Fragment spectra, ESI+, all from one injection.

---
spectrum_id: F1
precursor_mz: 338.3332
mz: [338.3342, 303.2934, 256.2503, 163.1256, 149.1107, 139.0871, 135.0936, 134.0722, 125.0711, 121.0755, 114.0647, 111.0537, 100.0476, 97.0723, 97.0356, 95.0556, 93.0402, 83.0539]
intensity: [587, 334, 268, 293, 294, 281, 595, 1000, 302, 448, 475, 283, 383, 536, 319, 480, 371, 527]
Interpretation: Small ions: 125.0711 C6H9N2O+, 121.0755 C7H9N2+. RT = 353 s

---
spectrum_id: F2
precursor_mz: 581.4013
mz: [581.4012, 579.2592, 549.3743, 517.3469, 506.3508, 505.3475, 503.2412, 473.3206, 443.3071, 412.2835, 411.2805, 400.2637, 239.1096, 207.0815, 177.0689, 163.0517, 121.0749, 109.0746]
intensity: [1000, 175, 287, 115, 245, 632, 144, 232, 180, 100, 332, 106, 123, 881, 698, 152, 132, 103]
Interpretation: Mass differences fit CH4O to 549.3743. RT = 348 s

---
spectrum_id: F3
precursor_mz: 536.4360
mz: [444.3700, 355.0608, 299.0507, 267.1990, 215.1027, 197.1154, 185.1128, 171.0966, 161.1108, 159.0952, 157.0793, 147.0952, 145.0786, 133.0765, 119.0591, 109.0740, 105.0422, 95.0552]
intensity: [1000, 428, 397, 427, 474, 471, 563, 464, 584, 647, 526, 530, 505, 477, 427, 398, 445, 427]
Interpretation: Small ions: 133.0765 C8H9N2+. RT = 363 s

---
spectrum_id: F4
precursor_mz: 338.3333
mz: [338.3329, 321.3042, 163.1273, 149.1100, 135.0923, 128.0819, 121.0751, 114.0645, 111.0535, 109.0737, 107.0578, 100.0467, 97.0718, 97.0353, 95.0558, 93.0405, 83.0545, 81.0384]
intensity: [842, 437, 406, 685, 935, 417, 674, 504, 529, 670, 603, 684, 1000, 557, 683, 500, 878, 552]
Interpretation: Small ions: 128.0819 C5H10N3O+. RT = 357 s

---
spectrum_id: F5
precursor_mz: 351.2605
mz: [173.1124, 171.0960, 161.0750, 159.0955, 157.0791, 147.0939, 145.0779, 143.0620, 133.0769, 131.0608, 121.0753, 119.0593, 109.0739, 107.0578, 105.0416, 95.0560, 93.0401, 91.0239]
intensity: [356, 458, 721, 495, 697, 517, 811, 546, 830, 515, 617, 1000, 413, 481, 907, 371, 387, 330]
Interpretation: Small ions: 131.0608 C8H7N2+. RT = 361 s

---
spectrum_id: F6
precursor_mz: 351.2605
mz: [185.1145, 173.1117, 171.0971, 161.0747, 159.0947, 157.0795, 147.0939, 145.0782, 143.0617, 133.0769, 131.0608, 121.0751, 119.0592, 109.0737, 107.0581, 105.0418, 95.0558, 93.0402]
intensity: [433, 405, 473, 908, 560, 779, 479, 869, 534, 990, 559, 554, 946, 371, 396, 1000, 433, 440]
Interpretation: Small ions: 131.0608 C8H7N2+. RT = 355 s

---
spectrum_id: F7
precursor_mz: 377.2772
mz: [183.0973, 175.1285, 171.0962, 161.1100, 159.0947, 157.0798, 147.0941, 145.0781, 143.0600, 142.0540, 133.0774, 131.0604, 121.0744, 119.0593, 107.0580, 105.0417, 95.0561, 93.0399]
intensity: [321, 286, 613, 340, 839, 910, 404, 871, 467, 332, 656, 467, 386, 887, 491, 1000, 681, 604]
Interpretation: Small ions: 143.0600 C9H7N2+, 131.0604 C8H7N2+. RT = 366 s

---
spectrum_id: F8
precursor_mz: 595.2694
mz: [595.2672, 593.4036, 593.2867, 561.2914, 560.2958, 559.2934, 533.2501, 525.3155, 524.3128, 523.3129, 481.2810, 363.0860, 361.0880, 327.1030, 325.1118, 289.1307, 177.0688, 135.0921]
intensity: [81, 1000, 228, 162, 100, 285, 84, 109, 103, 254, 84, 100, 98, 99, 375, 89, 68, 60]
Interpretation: Small ions: 135.0921 C8H11N2+. RT = 370 s

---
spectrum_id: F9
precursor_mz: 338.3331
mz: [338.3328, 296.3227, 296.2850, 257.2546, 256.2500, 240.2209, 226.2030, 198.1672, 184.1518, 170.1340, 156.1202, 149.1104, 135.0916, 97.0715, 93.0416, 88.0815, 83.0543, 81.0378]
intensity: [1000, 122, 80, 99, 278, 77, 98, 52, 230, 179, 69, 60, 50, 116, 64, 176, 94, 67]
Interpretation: Mass differences fit C2H2O to 296.3227, C3H6 to 296.2850. Small ions: 135.0916 C8H11N2+. RT = 332 s

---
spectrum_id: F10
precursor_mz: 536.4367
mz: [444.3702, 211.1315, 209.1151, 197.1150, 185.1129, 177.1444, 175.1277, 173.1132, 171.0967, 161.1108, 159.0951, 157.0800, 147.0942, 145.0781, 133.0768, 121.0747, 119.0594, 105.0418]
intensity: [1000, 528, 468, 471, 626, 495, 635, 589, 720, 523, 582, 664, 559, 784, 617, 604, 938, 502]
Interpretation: Unknown. RT = 366 s

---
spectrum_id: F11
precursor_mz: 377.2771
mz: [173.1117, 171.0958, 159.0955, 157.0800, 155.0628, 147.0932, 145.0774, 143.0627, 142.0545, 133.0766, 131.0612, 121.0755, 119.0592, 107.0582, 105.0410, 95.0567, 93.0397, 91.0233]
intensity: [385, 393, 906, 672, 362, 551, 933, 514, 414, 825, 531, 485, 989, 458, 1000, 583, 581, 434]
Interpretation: Small ions: 133.0766 C8H9N2+, 121.0755 C7H9N2+. RT = 369 s

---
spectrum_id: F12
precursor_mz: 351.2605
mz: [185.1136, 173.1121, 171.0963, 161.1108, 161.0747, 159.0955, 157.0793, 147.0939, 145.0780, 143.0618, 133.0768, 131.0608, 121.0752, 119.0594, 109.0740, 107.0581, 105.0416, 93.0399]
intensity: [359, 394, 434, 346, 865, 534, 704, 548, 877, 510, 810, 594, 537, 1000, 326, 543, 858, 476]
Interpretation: Small ions: 131.0608 C8H7N2+. RT = 358 s

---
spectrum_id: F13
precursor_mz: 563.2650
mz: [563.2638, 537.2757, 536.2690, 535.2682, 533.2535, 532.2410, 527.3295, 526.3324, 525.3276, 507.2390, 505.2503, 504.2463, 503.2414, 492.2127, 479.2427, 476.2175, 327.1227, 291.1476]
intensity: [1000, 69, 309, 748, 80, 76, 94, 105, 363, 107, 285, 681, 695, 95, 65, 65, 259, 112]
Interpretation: Mass differences fit CO to 535.2682, CH2O to 533.2535, C2H4O2 to 503.2414. RT = 354 s

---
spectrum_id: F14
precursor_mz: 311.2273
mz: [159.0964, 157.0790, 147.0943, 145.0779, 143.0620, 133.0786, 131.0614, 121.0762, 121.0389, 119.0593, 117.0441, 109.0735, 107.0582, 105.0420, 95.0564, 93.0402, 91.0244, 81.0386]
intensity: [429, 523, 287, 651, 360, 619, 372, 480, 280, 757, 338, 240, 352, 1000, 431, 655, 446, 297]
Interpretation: Small ions: 121.0762 C7H9N2+. RT = 317 s

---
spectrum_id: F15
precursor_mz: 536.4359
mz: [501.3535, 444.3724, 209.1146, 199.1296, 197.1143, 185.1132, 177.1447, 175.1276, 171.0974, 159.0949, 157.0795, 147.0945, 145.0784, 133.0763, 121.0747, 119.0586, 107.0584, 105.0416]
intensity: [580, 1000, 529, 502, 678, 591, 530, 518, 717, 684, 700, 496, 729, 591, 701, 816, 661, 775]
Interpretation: Small ions: 133.0763 C8H9N2+. RT = 365 s

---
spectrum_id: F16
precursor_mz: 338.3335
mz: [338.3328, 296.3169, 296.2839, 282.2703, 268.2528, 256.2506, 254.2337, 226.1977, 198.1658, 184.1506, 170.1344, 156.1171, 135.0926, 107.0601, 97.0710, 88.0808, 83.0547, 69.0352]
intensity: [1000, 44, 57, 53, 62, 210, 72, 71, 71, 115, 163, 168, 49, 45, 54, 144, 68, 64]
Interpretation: Mass differences fit C4H8 to 282.2703. Small ions: 107.0601 C6H7N2+. RT = 334 s

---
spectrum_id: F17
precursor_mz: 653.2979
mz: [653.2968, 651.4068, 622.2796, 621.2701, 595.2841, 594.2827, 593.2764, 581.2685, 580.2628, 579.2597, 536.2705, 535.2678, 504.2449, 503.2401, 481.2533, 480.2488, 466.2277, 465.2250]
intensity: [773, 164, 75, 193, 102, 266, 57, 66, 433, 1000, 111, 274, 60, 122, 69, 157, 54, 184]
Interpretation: C37H41N4O7+; most likely C37H40N4O7 as [M+H]+. No structure assigned. RT = 350 s.
Ranked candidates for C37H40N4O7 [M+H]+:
  C=Cc1c2[nH]c(c1C)C=C1N=C(C(=C(O)C(=O)OC)C3=NC(=CC4=NC(=C2)C(C)=C4CC)C(C)=C3C(=O)OC)C(CCC(=O)OC)C1C: 13%
  other: 87%
Assigned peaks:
  m/z 653.2968 precursor
  m/z 621.2701 C36H37N4O6+
  m/z 594.2827 C35H38N4O5+•
  m/z 593.2764 C35H37N4O5+
  m/z 579.2597 C34H35N4O5+
  m/z 503.2401 C29H33N3O5+•
  m/z 480.2488 C27H34N3O5+
  m/z 465.2250 C26H31N3O5+•

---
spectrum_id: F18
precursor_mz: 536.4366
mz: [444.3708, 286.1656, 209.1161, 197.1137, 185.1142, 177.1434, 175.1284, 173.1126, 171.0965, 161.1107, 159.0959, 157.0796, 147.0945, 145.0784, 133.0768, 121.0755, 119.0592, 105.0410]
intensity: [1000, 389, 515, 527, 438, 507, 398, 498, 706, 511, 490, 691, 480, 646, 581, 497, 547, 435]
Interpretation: Small ions: 121.0755 C7H9N2+. RT = 368 s

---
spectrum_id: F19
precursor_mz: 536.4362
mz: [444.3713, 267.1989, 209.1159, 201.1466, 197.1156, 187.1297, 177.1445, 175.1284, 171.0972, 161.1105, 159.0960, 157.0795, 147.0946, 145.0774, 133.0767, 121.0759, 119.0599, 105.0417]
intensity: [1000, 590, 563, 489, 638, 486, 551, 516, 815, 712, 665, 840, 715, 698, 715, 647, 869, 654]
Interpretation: Small ions: 121.0759 C7H9N2+, 119.0599 C7H7N2+. RT = 369 s

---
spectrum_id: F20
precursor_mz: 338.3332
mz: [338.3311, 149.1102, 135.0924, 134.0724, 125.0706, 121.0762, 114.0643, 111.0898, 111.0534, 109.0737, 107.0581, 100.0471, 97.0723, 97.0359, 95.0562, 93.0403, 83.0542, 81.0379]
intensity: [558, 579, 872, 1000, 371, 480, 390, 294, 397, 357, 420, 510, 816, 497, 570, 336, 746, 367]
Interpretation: Small ions: 125.0706 C6H9N2O+, 121.0762 C7H9N2+. RT = 354 s

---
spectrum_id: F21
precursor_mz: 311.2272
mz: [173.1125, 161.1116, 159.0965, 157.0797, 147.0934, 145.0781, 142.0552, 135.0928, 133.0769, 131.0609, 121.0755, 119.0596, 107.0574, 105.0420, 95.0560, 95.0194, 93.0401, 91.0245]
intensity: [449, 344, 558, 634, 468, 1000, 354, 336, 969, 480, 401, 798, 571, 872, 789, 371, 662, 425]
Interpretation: Small ions: 121.0755 C7H9N2+. RT = 315 s

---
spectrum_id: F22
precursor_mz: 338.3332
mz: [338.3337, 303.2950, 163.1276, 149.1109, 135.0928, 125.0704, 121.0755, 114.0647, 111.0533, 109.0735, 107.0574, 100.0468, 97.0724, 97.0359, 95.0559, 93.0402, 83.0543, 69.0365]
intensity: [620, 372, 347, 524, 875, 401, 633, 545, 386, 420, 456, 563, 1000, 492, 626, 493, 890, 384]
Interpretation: Mass differences fit H2O + NH3 to 303.2950. Small ions: 121.0755 C7H9N2+. RT = 356 s

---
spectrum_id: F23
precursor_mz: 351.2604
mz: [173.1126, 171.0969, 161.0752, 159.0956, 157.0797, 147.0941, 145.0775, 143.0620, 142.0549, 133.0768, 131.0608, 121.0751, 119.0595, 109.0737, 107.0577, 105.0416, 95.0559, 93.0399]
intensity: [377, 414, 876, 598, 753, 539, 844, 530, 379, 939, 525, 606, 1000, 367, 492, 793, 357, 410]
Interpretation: Small ions: 131.0608 C8H7N2+. RT = 356 s

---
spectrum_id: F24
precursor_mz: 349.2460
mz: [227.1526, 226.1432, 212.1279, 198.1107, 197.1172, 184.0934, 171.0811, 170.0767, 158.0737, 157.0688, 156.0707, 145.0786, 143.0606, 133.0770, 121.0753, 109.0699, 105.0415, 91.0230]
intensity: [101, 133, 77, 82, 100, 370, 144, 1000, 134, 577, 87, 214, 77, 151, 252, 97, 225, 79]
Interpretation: Small ions: 143.0606 C9H7N2+. RT = 316 s

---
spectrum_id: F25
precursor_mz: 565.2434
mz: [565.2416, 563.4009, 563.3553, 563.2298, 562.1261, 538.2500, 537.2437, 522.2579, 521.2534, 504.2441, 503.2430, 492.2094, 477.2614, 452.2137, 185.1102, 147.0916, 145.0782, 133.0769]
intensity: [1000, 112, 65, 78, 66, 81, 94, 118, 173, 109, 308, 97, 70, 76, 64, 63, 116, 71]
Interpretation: Mass differences fit CO2 to 521.2534. Small ions: 147.0916 C9H11N2+. RT = 313 s

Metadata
Organism: Moorena bouillonii
Mass spectrometer: impact HD
Setting: Solomon Islands
Extract: dichloromethane-methanol (2:1)
Material: cyanobacterial biomass
Shrimp association: nonshrimp
Project: Moorena bouillonii extracts
